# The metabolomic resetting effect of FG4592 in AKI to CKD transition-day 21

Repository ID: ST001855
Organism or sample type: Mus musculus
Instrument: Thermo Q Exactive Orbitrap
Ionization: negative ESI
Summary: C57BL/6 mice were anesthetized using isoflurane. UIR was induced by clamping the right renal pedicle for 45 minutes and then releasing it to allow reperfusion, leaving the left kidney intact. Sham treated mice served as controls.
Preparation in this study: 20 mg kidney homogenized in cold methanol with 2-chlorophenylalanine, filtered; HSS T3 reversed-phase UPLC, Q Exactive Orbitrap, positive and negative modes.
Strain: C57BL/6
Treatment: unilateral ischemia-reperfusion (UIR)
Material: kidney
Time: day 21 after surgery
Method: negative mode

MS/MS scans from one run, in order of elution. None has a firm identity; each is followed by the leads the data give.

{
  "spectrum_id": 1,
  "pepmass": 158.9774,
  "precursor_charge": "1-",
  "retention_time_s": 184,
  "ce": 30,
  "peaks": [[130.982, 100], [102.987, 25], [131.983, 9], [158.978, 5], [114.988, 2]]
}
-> Reads as magnesium adduct ion (MgC3H3O6-). Estimated probability 0.86.

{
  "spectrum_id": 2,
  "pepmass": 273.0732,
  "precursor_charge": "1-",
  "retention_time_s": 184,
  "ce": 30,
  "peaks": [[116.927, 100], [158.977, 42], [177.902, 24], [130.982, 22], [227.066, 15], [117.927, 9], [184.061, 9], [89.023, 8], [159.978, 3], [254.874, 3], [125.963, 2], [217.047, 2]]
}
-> Low-mass fragments fit 89.023 C3H5O3-. The spectrum may be mixed.

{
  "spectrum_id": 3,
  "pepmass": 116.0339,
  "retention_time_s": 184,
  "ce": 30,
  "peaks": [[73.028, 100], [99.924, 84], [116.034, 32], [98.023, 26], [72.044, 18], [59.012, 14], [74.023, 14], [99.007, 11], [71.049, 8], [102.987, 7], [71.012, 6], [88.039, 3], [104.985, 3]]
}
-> Likely formula C4H7NO3 ([M-H]-, ion C4H6NO3-). A better scan would help confirm this. Estimated probability 0.91. The spectrum may be mixed.
Structure candidates for C4H7NO3 [M-H]-, most likely first: 44% Succinamic acid, NC(=O)CCC(=O)O | 5% 3-amino-2-methyl-3-oxopropanoic acid, CC(C(N)=O)C(=O)O | 51% other
Peak formulas, by exact mass: 59.012 C2H3O2- (loss of C2H3NO) | 71.012 C3H3O2- (loss of CH3NO) | 72.044 C3H6NO- (loss of CO2) | 73.028 C3H5O2- (loss of HNCO) | 74.023 C2H4NO2- (loss of C2H2O) | 98.023 C4H4NO2- (loss of H2O) | 99.007 C4H3O3- (loss of NH3) | 116.034 C4H6NO3- precursor
